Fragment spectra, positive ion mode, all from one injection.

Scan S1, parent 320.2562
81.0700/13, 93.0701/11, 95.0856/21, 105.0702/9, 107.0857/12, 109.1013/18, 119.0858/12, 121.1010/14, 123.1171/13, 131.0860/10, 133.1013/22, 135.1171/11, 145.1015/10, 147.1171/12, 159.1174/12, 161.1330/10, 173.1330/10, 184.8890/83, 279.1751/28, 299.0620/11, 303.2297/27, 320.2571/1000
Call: Ion formula probably C20H34NO2+. A better scan would help confirm this. Estimated probability 0.80. Retention 10.5 min.
Assigned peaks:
  320.2571 C20H34NO2+ precursor
  173.1330 C13H17+ (C7H17NO2 lost)
  161.1330 C12H17+ (C8H17NO2 lost)
  159.1174 C12H15+ (C8H19NO2 lost)
  147.1171 C11H15+ (C9H19NO2 lost)
  145.1015 C11H13+ (C9H21NO2 lost)
  135.1171 C10H15+ (C10H19NO2 lost)
  133.1013 C10H13+ (C10H21NO2 lost)
  131.0860 C10H11+ (C10H23NO2 lost)
  123.1171 C9H15+ (C11H19NO2 lost)
  121.1010 C9H13+ (C11H21NO2 lost)
  119.0858 C9H11+
  109.1013 C8H13+
  107.0857 C8H11+
  105.0702 C8H9+
  95.0856 C7H11+
  93.0701 C7H9+
  81.0700 C6H9+

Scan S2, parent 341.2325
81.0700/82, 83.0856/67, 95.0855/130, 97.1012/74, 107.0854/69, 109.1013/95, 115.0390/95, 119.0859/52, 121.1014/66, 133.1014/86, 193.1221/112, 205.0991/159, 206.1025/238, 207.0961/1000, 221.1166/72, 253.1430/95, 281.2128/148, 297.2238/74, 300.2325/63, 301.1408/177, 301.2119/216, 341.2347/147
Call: Losses from the precursor: C2H4O2 to 281.2128. Small ions: 133.1014 C10H13+, 121.1014 C9H13+, 119.0859 C9H11+, 115.0390 C5H7O3+, 109.1013 C8H13+, 107.0854 C8H11+, 97.1012 C7H13+, 95.0855 C7H11+, 83.0856 C6H11+, 81.0700 C6H9+. Retention 10.6 min.

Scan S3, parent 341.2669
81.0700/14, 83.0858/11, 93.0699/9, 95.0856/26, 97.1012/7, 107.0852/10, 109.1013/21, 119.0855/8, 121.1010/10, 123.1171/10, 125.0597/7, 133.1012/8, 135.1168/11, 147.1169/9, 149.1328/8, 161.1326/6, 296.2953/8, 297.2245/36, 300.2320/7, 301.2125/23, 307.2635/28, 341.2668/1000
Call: Ion formula probably C20H37O4+. Estimated probability 0.71. Retention 10.7 min.
Assigned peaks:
  341.2668 C20H37O4+ precursor
  161.1326 C12H17+ (C8H20O4 lost)
  149.1328 C11H17+ (C9H20O4 lost)
  147.1169 C11H15+ (C9H22O4 lost)
  135.1168 C10H15+
  133.1012 C10H13+
  125.0597 C7H9O2+
  123.1171 C9H15+
  121.1010 C9H13+
  119.0855 C9H11+
  109.1013 C8H13+
  107.0852 C8H11+
  97.1012 C7H13+
  95.0856 C7H11+
  93.0699 C7H9+
  83.0858 C6H11+
  81.0700 C6H9+

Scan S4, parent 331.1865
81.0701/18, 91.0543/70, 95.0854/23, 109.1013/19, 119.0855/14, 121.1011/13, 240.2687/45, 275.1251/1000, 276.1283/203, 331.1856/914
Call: Ion formula probably C18H28NaO4+. Estimated probability 0.65. Retention 10.5 min.
Assigned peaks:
  331.1856 C18H28NaO4+ precursor
  275.1251 C14H20NaO4+ (C4H8 lost)
  91.0543 C7H7+

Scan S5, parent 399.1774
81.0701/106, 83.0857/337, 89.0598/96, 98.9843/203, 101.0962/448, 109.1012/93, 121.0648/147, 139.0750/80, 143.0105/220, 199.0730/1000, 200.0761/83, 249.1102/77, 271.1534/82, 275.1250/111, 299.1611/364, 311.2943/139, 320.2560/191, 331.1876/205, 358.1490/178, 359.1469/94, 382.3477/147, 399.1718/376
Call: Small ions: 109.1012 C8H13+, 89.0598 C4H9O2+, 83.0857 C6H11+, 81.0701 C6H9+. Formula candidates: C16H32O9P+ (score 0.21, explains 81%). Retention 10.5 min.

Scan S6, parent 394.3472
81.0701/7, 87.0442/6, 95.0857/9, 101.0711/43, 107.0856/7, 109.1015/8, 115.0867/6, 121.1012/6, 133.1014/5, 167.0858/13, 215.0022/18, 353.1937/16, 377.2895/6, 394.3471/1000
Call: Ion formula probably C28H44N+. This spectrum alone may not be enough to confirm it. Retention 10.6 min.

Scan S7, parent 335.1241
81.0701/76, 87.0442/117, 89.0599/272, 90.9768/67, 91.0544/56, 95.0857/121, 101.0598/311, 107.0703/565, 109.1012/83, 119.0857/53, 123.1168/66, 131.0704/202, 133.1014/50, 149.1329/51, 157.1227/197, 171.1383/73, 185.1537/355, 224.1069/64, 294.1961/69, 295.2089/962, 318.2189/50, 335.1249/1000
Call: Ion formula probably C19H20NaO4+. Another ion of the same compound would help confirm this. Estimated probability 0.90. Retention 10.5 min.
Assigned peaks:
  335.1249 C19H20NaO4+ precursor
  149.1329 C11H17+ (C8H3NaO4 lost)
  133.1014 C10H13+
  131.0704 C6H11O3+
  123.1168 C9H15+
  119.0857 C9H11+
  109.1012 C8H13+
  107.0703 C4H11O3+
  101.0598 C5H9O2+
  95.0857 C7H11+
  91.0544 C7H7+
  87.0442 C4H7O2+
  81.0701 C6H9+

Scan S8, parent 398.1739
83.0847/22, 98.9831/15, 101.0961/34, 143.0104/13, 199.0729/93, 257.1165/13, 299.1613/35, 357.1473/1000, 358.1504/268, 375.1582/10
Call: Formula candidates: C24H25NNaO3+ (score 0.40, explains 71%). Retention 10.6 min.

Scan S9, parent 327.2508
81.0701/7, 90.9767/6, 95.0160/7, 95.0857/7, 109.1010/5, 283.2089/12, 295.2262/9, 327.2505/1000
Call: Ion formula probably C19H35O4+. A better scan would help confirm this. Estimated probability 0.89. Retention 10.6 min.
Assigned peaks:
  327.2505 C19H35O4+ precursor
  295.2262 C18H31O3+ (CH4O lost)
  109.1010 C8H13+
  95.0857 C7H11+
  81.0701 C6H9+

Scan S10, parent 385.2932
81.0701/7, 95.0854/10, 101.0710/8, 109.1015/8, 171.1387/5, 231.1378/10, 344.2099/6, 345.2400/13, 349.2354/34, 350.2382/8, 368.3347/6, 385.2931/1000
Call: The ion is C20H42NaO5+. Another ion of the same compound would help confirm this. Retention 10.6 min.

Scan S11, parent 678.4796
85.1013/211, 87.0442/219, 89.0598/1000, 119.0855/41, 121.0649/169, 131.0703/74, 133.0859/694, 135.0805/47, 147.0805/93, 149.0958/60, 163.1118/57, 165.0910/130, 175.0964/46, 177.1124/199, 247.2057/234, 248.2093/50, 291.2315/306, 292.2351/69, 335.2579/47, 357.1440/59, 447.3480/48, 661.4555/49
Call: [M+NH4]+ of C35H64O11; a weak lead is CCCCCCCCCc1ccc(OCCOCCOCCOCCOCCOCCOCCOCCOCCOCCO)cc1 or something close to it. Likely class: Phenol ethers. Estimated probability 0.52. Retention 10.6 min.
Structure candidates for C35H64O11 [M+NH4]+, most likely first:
  CCCCCCCCCc1ccc(OCCOCCOCCOCCOCCOCCOCCOCCOCCOCCO)cc1 (0.18)
  CCCCCCC(C)(C)c1ccc(OCCOCCOCCOCCOCCOCCOCCOCCOCCOCCO)cc1 (0.14)
  CC(C)CC(C)CC(C)c1ccc(OCCOCCOCCOCCOCCOCCOCCOCCOCCOCCO)cc1 (0.06)
  something else (0.62)
Assigned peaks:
  661.4555 C35H65O11+ (NH3 lost)
  335.2579 C21H35O3+
  291.2315 C19H31O2+
  247.2057 C17H27O+
  177.1124 C8H17O4+
  175.0964 C8H15O4+
  165.0910 C10H13O2+
  163.1118 C11H15O+
  149.0958 C10H13O+
  147.0805 C10H11O+
  135.0805 C9H11O+
  133.0859 C6H13O3+
  131.0703 C6H11O3+
  121.0649 C8H9O+
  119.0855 C9H11+
  89.0598 C4H9O2+
  87.0442 C4H7O2+
  85.1013 C6H13+

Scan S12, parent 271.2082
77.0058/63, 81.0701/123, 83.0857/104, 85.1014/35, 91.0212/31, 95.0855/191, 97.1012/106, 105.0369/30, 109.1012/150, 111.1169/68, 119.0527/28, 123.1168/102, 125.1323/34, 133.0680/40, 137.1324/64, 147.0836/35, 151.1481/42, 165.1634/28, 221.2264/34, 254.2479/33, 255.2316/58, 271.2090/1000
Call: Likely formula C16H30OS ([M+H]+, ion C16H31OS+). Estimated probability 0.86. Retention 10.5 min.
Assigned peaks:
  271.2090 C16H31OS+ precursor
  221.2264 C16H29+ (H2OS lost)
  165.1634 C12H21+ (C4H10OS lost)
  151.1481 C11H19+ (C5H12OS lost)
  147.0836 C7H15OS+ (C9H16 lost)
  137.1324 C10H17+ (C6H14OS lost)
  133.0680 C6H13OS+ (C10H18 lost)
  125.1323 C9H17+ (C7H14OS lost)
  123.1168 C9H15+ (C7H16OS lost)
  119.0527 C5H11OS+ (C11H20 lost)
  111.1169 C8H15+ (C8H16OS lost)
  109.1012 C8H13+ (C8H18OS lost)
  105.0369 C4H9OS+ (C12H22 lost)
  97.1012 C7H13+ (C9H18OS lost)
  95.0855 C7H11+ (C9H20OS lost)
  91.0212 C3H7OS+ (C13H24 lost)
  85.1014 C6H13+ (C10H18OS lost)
  83.0857 C6H11+ (C10H20OS lost)
  81.0701 C6H9+ (C10H22OS lost)
  77.0058 C2H5OS+ (C14H26 lost)

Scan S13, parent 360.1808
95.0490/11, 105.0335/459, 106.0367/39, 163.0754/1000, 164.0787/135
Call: Tentatively Di(propylene glycol) dibenzoate, CC(COCC(C)OC(=O)c1ccccc1)OC(=O)c1ccccc1 (C20H22O5, [M+NH4]+). Likely class: Benzene and substituted derivatives. Estimated probability 0.63. Retention 10.4 min.
Structure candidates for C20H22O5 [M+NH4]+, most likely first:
  Di(propylene glycol) dibenzoate, CC(COCC(C)OC(=O)c1ccccc1)OC(=O)c1ccccc1 (0.63)
  2-(2-benzoyloxypropoxy)propyl benzoate, CC(COC(=O)c1ccccc1)OCC(C)OC(=O)c1ccccc1 (0.14)
  2-(1-benzoyloxypropan-2-yloxy)propyl benzoate, CC(COC(=O)c1ccccc1)OC(C)COC(=O)c1ccccc1 (0.06)
  3-(3-benzoyloxypropoxy)propyl benzoate, O=C(OCCCOCCCOC(=O)c1ccccc1)c1ccccc1 (0.04)
  something else (0.13)
Assigned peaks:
  163.0754 C10H11O2+ (C10H15NO3 lost)
  105.0335 C7H5O+

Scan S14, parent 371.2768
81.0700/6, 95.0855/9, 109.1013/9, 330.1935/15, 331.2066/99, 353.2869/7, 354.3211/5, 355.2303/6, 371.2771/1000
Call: The ion is C19H40NaO5+. Another ion of the same compound would help confirm this. Retention 10.6 min.

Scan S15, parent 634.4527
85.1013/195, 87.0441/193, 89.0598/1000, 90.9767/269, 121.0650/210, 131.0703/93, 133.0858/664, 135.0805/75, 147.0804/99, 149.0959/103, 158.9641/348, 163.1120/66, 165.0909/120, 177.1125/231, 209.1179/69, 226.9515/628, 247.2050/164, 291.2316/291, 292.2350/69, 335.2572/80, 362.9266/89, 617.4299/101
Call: Tentatively Nonoxynol-9, CCCCCCCCCc1ccc(OCCOCCOCCOCCOCCOCCOCCOCCOCCO)cc1 (C33H60O10, [M+NH4]+). Estimated probability 0.51. Retention 10.7 min.
Structure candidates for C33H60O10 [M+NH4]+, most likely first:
  Nonoxynol-9, CCCCCCCCCc1ccc(OCCOCCOCCOCCOCCOCCOCCOCCOCCO)cc1 (0.51)
  CCCCCCC(C)(C)c1ccc(OCCOCCOCCOCCOCCOCCOCCOCCOCCO)cc1 (0.08)
  CCC(C)CC(C)(CC)c1ccc(OCCOCCOCCOCCOCCOCCOCCOCCOCCO)cc1 (0.06)
  CCC(C)CCC(CC)c1ccc(OCCOCCOCCOCCOCCOCCOCCOCCOCCO)cc1 (0.06)
  something else (0.29)
Assigned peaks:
  617.4299 C33H61O10+ (NH3 lost)
  335.2572 C21H35O3+
  291.2316 C19H31O2+
  247.2050 C17H27O+
  209.1179 C12H17O3+
  177.1125 C8H17O4+
  165.0909 C10H13O2+
  163.1120 C11H15O+
  149.0959 C10H13O+
  147.0804 C10H11O+
  135.0805 C9H11O+
  133.0858 C6H13O3+
  131.0703 C6H11O3+
  121.0650 C8H9O+
  89.0598 C4H9O2+
  87.0441 C4H7O2+
  85.1013 C6H13+

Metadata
Source given for the study: environmental samples
Instrument: Q Exactive
Study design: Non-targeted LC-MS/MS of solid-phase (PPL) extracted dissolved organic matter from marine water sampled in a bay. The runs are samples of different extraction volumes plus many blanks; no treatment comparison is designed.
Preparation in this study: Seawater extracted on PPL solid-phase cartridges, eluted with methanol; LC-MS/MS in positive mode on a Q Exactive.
Material: seawater dissolved organic matter
Extract: PPL solid-phase extraction
Method: positive mode
Data set: Marine DOM Hawaii K-Bay Survey
Tags: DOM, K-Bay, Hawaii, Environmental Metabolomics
